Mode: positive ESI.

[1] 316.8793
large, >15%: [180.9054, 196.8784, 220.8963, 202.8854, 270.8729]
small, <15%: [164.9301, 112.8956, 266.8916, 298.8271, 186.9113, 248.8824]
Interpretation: Reads as inorganic or metal-containing ion. It comes off at 17 s.

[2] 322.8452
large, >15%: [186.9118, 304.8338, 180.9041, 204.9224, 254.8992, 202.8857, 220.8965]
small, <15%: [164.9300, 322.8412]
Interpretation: Reads as inorganic or metal-containing ion. It comes off at 20 s.

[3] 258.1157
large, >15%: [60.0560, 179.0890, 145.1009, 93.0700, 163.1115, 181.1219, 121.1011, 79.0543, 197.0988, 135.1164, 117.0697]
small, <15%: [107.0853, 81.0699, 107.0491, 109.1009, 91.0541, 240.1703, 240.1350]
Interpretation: By mass alone: 163.1115 C11H15O+, 135.1164 C10H15+, 121.1011 C9H13+, 109.1009 C8H13+, 107.0853 C8H11+, 107.0491 C7H7O+, 93.0700 C7H9+, 91.0541 C7H7+, 81.0699 C6H9+, 79.0543 C6H7+. It comes off at 39 s.

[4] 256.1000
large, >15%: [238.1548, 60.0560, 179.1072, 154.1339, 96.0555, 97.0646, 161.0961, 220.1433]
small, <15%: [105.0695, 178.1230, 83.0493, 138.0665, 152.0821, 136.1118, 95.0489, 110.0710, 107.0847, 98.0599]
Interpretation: By mass alone: 136.1118 C9H14N+, 105.0695 C8H9+, 98.0599 C5H8NO+, 97.0646 C6H9O+, 96.0555 C4H6N3+, 95.0489 C6H7O+, 83.0493 C5H7O+. It comes off at 54 s.

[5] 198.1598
large, >15%: [60.0561, 107.0491 [C7H7O+ loss of C3H13N3], 182.1289 [C9H16N3O+ loss of CH4], 94.0653 [C6H8N+ loss of C4H12N2O]]
small, <15%: [123.0805 [C8H11O+ loss of C2H9N3], 176.9804, 98.0714 [C4H8N3+ loss of C6H12O], 93.0574 [C6H7N+•], 84.0558 [C3H6N3+ loss of C7H14O], 112.1128 [C7H14N+ loss of C3H6N2O], 141.0912]
Interpretation: Best ion formula, uncertain: C10H20N3O+. Another ion of the same compound would help confirm this. It comes off at 59 s.

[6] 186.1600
large, >15%: [86.0713 [C3H8N3+ loss of C6H12O], 126.0910 [C7H12NO+ loss of C2H8N2]]
small, <15%: [144.1015, 100.0508 [C3H6N3O+ loss of C6H14], 83.0858 [C6H11+ loss of C3H9N3O], 171.8262, 63.9294]
Interpretation: C9H20N3O+; most likely C9H19N3O as [M+H]+. No structure assigned. It comes off at 64 s.

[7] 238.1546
large, >15%: [238.1555 [C12H20N3O2+ precursor], 60.0559, 220.1447 [C12H18N3O+ loss of H2O], 179.0704]
small, <15%: [168.1023 [C9H14NO2+ loss of C3H6N2], 147.0437, 179.1064 [C11H15O2+ loss of CH5N3], 193.8876, 105.1183, 59.9177, 70.9740]
Interpretation: Best ion formula, uncertain: C12H20N3O2+. It comes off at 70 s.

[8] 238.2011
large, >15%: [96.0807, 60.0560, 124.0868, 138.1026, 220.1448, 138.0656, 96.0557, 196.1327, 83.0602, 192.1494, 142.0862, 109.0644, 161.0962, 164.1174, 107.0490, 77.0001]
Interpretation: By mass alone: 138.1026 C7H12N3+, 124.0868 C6H10N3+, 96.0557 C4H6N3+, 83.0602 C4H7N2+. It comes off at 120 s.

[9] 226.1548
large, >15%: [226.1550 [C11H20N3O2+ precursor], 100.0505 [C3H6N3O+ loss of C8H14O], 167.0702, 208.1441 [C11H18N3O+ loss of H2O], 109.1012 [C8H13+ loss of C3H7N3O2]]
small, <15%: [178.0622, 209.0809, 198.1600 [C10H20N3O+ loss of CO], 156.1382 [C9H18NO+ loss of C2H2N2O], 195.0646, 60.0560, 166.0625, 139.0751 [C8H11O2+ loss of C3H9N3], 139.1116 [C9H15O+ loss of C2H5N3O], 181.0858, 166.1222 [C10H16NO+ loss of CH4N2O], 163.0384, 137.0597 [C8H9O2+ loss of C3H11N3]]
Interpretation: Best ion formula, uncertain: C11H20N3O2+. Another ion of the same compound would help confirm this. It comes off at 134 s.

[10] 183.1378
large, >15%: [137.0596, 99.0440 [C5H7O2+ loss of C6H12], 97.0648 [C6H9O+ loss of C5H10O], 183.1376 [C11H19O2+ precursor], 71.0494 [C4H7O+ loss of C7H12O], 99.0804 [C6H11O+ loss of C5H8O], 133.0646, 105.0698 [C8H9+ loss of C3H10O2], 81.0701 [C6H9+ loss of C5H10O2], 73.0650 [C4H9O+ loss of C7H10O], 165.0908, 127.0754 [C7H11O2+ loss of C4H8], 93.0698 [C7H9+ loss of C4H10O2], 95.0854 [C7H11+ loss of C4H8O2]]
small, <15%: [155.1067 [C9H15O2+ loss of C2H4], 123.0800 [C8H11O+ loss of C3H8O], 111.0805 [C7H11O+ loss of C4H8O], 161.0649]
Interpretation: Composition C11H19O2+; not identified further. It comes off at 135 s.

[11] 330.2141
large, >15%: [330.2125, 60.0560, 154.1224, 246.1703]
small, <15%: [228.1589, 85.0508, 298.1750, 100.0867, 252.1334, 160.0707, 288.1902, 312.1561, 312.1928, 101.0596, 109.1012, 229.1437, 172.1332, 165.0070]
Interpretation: By mass alone: 172.1332 C9H18NO2+, 154.1224 C9H16NO+, 109.1012 C8H13+, 101.0596 C5H9O2+, 100.0867 C4H10N3+. It comes off at 144 s.

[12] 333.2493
large, >15%: [118.0861 [C5H12NO2+], 60.0560]
small, <15%: [216.1709 [C10H22N3O2+ loss of C5H11NO2]]
Interpretation: Best ion formula, uncertain: C15H33N4O4+. Another ion of the same compound would help confirm this. It comes off at 150 s.

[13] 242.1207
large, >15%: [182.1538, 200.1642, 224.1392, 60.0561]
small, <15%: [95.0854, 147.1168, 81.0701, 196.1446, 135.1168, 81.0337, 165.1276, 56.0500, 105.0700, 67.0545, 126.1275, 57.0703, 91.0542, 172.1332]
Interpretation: Best ion formula, uncertain: C12H20NO2S+. It comes off at 153 s.

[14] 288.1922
large, >15%: [60.0560, 288.1916 [C13H26N3O4+ precursor], 154.1224 [C9H16NO+ loss of C4H10N2O3]]
small, <15%: [228.1592 [C12H22NO3+ loss of CH4N2O], 174.0758 [C7H12NO4+ loss of C6H14N2], 109.1012 [C8H13+ loss of C5H13N3O4], 128.0708 [C6H10NO2+ loss of C7H16N2O2], 270.1808 [C13H24N3O3+ loss of H2O], 246.1692 [C12H24NO4+ loss of CH2N2], 172.1327 [C9H18NO2+ loss of C4H8N2O2], 210.1488, 56.0498, 256.1651]
Interpretation: Best ion formula, uncertain: C13H26N3O4+. A better scan would help confirm this. It comes off at 154 s.

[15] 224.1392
large, >15%: [224.1393 [C11H18N3O2+ precursor], 206.1286 [C11H16N3O+ loss of H2O], 207.1571]
small, <15%: [180.1493 [C10H18N3+ loss of CO2], 126.0660 [C5H8N3O+ loss of C6H10O], 178.1337 [C10H16N3+ loss of CH2O2], 165.1105, 164.1181 [C9H14N3+ loss of C2H4O2], 149.0581 [C7H7N3O+•], 124.0870 [C6H10N3+ loss of C5H8O2], 72.0810 [C4H10N+ loss of C7H8N2O2], 164.1065 [C10H14NO+ loss of CH4N2O], 70.0655 [C4H8N+ loss of C7H10N2O2], 168.1495 [C9H18N3+ loss of C2O2], 122.0707 [C6H8N3+ loss of C5H10O2], 150.0662 [C7H8N3O+ loss of C4H10O], 123.0635, 73.0843]
Interpretation: C11H18N3O2+; most likely C11H17N3O2 as [M+H]+. No structure assigned. It comes off at 177 s.

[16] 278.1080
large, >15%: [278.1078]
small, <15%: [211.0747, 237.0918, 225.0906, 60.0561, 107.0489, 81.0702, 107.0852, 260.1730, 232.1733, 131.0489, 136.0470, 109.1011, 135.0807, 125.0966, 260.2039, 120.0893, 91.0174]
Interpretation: Best ion formula, uncertain: C13H18NaO5+. The selected precursor is its M+1 isotope peak. It comes off at 219 s.

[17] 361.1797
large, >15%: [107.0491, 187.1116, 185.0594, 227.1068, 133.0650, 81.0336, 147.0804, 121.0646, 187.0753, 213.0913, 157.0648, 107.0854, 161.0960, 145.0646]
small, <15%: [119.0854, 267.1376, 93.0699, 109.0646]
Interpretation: Ranked ion formulas (unconfirmed): C24H25O3+ (score 0.89, explains 100%). If C24H25O3+: assigned ions: 267.1376 C18H19O2+, 227.1068 C15H15O2+, 213.0913 C14H13O2+, 187.1116 C13H15O+, 187.0753 C12H11O2+, 185.0594 C12H9O2+, 161.0960 C11H13O+, 157.0648 C11H9O+, 147.0804 C10H11O+, 145.0646 C10H9O+, 133.0650 C9H9O+, 121.0646 C8H9O+, 119.0854 C9H11+, 109.0646 C7H9O+, 107.0854 C8H11+, 107.0491 C7H7O+, 93.0699 C7H9+, 81.0336 C5H5O+. It comes off at 232 s.

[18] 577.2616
large, >15%: [577.2597 [C28H42NaO11+ precursor]]
small, <15%: [293.1721 [C15H26NaO4+], 437.2144 [C21H34NaO8+ loss of C7H8O3], 162.0282 [C7H7NaO3+•], 169.0472 [C6H10NaO4+], 175.1127, 421.2179, 167.0312 [C6H8NaO4+], 89.0596 [C4H9O2+], 406.1269, 181.0498 [C9H9O4+], 267.0865 [C13H15O6+], 215.1830, 379.2077 [C19H32NaO6+ loss of C9H10O5], 147.0788 [C8H12NaO+], 283.8340]
Interpretation: Best ion formula, uncertain: C28H42NaO11+. It comes off at 243 s.

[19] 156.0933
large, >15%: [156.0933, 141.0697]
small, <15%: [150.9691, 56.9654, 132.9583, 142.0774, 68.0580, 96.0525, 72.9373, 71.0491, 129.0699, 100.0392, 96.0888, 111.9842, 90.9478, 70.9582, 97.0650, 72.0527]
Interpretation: By mass alone: 141.0697 C11H9+, 129.0699 C10H9+. It comes off at 253 s.

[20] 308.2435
large, >15%: [59.0496 [C3H7O+], 117.0909 [C6H13O2+ loss of C9H21NO3]]
small, <15%: [175.1324 [C9H19O3+ loss of C6H15NO2], 57.0339 [C3H5O+], 105.0335 [C7H5O+], 99.0799 [C6H11O+], 291.2202, 290.1828, 95.0857, 223.1337, 291.1920]
Interpretation: Best ion formula, uncertain: C15H34NO5+. It comes off at 262 s.

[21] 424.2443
large, >15%: [60.0560, 149.0596 [C9H9O2+], 214.1548 [C10H20N3O2+], 172.1330 [C9H18NO2+], 196.1441 [C10H18N3O+]]
small, <15%: [105.0336 [C7H5O+], 95.0856 [C7H11+], 154.1222 [C9H16NO+], 140.1069 [C8H14NO+], 155.1066 [C9H15O2+], 137.0960 [C9H13O+], 81.0701 [C6H9+], 97.1012, 214.1889, 109.1012]
Interpretation: Best ion formula, uncertain: C21H34N3O6+. It comes off at 267 s.

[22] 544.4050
large, >15%: [59.0495 [C3H7O+], 117.0909 [C6H13O2+]]
small, <15%: [175.1325 [C9H19O3+], 57.0339 [C3H5O+], 115.0753 [C6H11O2+], 233.1745, 60.0560]
Interpretation: C26H58NO10+; most likely C26H54O10 as [M+NH4]+. No structure assigned. It comes off at 277 s.
Possible structures for C26H54O10 [M+NH4]+ (probability): CC(O)COC(C)COC(C)COC(C)COC(C)COC(C)COC(C)COC(C)COCCO (in silico) (13%); CC(CO)OCC(C)OCC(C)OCC(C)OCC(C)OCC(C)OCC(C)OCC(C)OCCO (in silico) (7%); other (80%)

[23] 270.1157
large, >15%: [270.1156 [C13H20NO3S+ precursor], 228.1056 [C11H18NO2S+ loss of C2H2O], 179.1064 [C11H15O2+ loss of C2H5NOS], 111.9851 [C4H2NOS+ loss of C9H18O2], 137.0961 [C9H13O+ loss of C4H7NO2S], 171.0837 [C9H15OS+ loss of C4H5NO2]]
small, <15%: [213.0945 [C11H17O2S+ loss of C2H3NO], 121.0645 [C8H9O+ loss of C5H11NO2S], 107.0854 [C8H11+ loss of C5H9NO3S], 86.9898 [C3H3OS+ loss of C10H17NO2], 145.1010 [C11H13+ loss of C2H7NO3S], 81.0699 [C6H9+ loss of C7H11NO3S], 119.0854 [C9H11+ loss of C4H9NO3S], 125.0961 [C8H13O+ loss of C5H7NO2S], 109.1010 [C8H13+ loss of C5H7NO3S], 95.0854 [C7H11+ loss of C6H9NO3S], 83.0856 [C6H11+ loss of C7H9NO3S], 238.0890 [C12H16NO2S+ loss of CH4O]]
Interpretation: C13H20NO3S+; most likely C13H19NO3S as [M+H]+. No structure assigned. It comes off at 317 s.
Possible structures for C13H19NO3S [M+H]+ (probability): 3-(methylsulfanylcarbonylamino)adamantane-1-carboxylic acid, CSC(=O)NC12CC3CC(C1)CC(C(=O)O)(C3)C2 (43%); other (57%)

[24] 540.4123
large, >15%: [57.0340 [C3H5O+], 157.1223 [C9H17O2+], 59.0496 [C3H7O+], 99.0802 [C6H11O+]]
small, <15%: [115.0756 [C6H11O2+], 125.0961 [C8H13O+], 117.0911 [C6H13O2+], 101.0960 [C6H13O+], 81.0701 [C6H9+], 97.1012 [C7H13+], 215.1637 [C12H23O3+], 189.1115 [C9H17O4+], 95.0854 [C7H11+], 69.0701 [C5H9+], 109.1015 [C8H13+], 143.1067, 93.0698, 197.1902]
Interpretation: C27H58NO9+; most likely C27H54O9 as [M+NH4]+. No structure assigned. Likely class: Organooxygen compounds. A better scan would help confirm this. It comes off at 359 s.
Possible structures for C27H54O9 [M+NH4]+ (probability): C=CCOCC(C)OCC(C)OCC(C)OCC(C)OCC(C)OCC(C)OCC(C)OCC(C)O (in silico) (16%); other (84%)

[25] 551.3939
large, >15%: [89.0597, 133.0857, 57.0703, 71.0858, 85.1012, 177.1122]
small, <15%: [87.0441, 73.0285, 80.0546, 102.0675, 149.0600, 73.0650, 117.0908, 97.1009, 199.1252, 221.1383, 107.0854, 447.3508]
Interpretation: Ranked ion formulas (unconfirmed): C32H55O7+ (score 0.87, explains 88%). If C32H55O7+: peaks explained: 149.0600 C9H9O2+, 117.0908 C6H13O2+, 107.0854 C8H11+, 97.1009 C7H13+, 87.0441 C4H7O2+, 85.1012 C6H13+, 73.0650 C4H9O+, 73.0285 C3H5O2+, 71.0858 C5H11+, 57.0703 C4H9+. It comes off at 392 s.

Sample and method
Source given for the study: environmental samples
MS platform: Q Exactive
Study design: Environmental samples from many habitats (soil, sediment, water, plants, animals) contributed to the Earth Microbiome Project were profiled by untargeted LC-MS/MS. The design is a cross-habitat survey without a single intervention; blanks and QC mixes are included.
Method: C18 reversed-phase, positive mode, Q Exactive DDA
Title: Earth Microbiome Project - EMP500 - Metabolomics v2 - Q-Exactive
